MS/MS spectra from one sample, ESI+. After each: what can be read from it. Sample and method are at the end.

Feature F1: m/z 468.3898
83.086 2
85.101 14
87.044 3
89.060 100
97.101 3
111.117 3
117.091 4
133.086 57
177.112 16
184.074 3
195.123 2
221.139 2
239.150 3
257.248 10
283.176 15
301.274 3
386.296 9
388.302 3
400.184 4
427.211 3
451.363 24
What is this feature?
Likely formula C24H50O7 ([M+NH4]+, ion C24H54NO7+). Likely class: Organooxygen compounds. Confidence 0.81. It comes off at 780 s.
Structure candidates for C24H50O7 [M+NH4]+, most likely first: Hexaethylene glycol monododecyl ether, CCCCCCCCCCCCOCCOCCOCCOCCOCCOCCO: 0.20 | CCCCCCCCCCC(C)OCCOCCOCCOCCOCCOCCO (in silico): 0.05 | none of these: 0.75
Peak formulas, by exact mass: m/z 85.101 C6H13+ | m/z 257.248 C16H33O2+ | m/z 283.176 C12H27O7+ | m/z 451.363 C24H51O7+

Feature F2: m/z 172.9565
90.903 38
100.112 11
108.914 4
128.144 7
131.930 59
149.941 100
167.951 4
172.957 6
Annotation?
Likely inorganic or metal-containing ion. Confidence 0.80. It comes off at 785 s.

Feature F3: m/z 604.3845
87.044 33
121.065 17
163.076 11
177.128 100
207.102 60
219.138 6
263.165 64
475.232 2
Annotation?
[M+NH4]+ of C34H50O8, probably Cc1cc(CCC(=O)OCCOCCOCCOC(=O)CCc2cc(C)c(O)c(C(C)(C)C)c2)cc(C(C)(C)C)c1O. Likely class: Benzene and substituted derivatives. Confidence 0.85. It comes off at 769 s.
Structure candidates for C34H50O8 [M+NH4]+, most likely first: Cc1cc(CCC(=O)OCCOCCOCCOC(=O)CCc2cc(C)c(O)c(C(C)(C)C)c2)cc(C(C)(C)C)c1O: 0.85 | none of these: 0.15
Peak formulas, by exact mass: m/z 87.044 C4H7O2+ | m/z 121.065 C8H9O+ | m/z 163.076 C10H11O2+ | m/z 177.128 C12H17O+ (piece *Cc1cc(C)c(O)c(C(C)(C)C)c1) | m/z 207.102 C12H15O3+ | m/z 219.138 C14H19O2+ (piece *C(=O)CCc1cc(C)c(O)c(C(C)(C)C)c1) | m/z 263.165 C16H23O3+ (piece *CCOC(=O)CCc1cc(C)c(O)c(C(C)(C)C)c1)

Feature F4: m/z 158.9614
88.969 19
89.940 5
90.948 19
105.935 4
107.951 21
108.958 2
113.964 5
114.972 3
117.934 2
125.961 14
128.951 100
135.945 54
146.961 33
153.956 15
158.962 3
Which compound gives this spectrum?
Likely inorganic or metal-containing ion. Confidence 0.80. It comes off at 806 s.

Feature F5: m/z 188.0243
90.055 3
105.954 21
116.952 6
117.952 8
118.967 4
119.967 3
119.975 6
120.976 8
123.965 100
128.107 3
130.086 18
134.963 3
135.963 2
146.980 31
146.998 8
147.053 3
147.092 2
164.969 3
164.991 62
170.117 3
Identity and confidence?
Reads as iron adduct ion (FeC5H12N2O2+). A better scan would help confirm this. Confidence 0.79. It comes off at 780 s.

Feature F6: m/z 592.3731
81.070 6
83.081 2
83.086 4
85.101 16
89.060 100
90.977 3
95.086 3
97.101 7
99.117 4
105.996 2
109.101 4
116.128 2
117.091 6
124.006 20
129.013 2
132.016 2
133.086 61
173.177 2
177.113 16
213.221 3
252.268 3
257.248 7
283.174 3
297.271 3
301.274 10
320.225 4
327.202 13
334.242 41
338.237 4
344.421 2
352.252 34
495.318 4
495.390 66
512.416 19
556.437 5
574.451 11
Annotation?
Best ion formula, uncertain: C26H58NO11S+. Confidence 0.61. It comes off at 782 s.
Peak formulas, by exact mass: m/z 81.070 C6H9+ | m/z 85.101 C6H13+ | m/z 89.060 C4H9O2+ | m/z 97.101 C7H13+ | m/z 117.091 C6H13O2+ | m/z 133.086 C6H13O3+ | m/z 177.113 C8H17O4+ | m/z 257.248 C16H33O2+ | m/z 301.274 C18H37O3+ | m/z 327.202 C14H31O8+ | m/z 338.237 C16H36NO4S+ | m/z 352.252 C17H38NO4S+ | m/z 495.390 C26H55O8+

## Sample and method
Source given for the study: Ocean Environmental Samples
MS platform: Q Exactive
Study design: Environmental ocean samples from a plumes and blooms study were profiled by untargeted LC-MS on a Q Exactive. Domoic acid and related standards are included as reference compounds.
Method: Q Exactive LC-MS
Title: 220420 PlumesBlooms EnvMetabOrbi
Keywords: Ocean
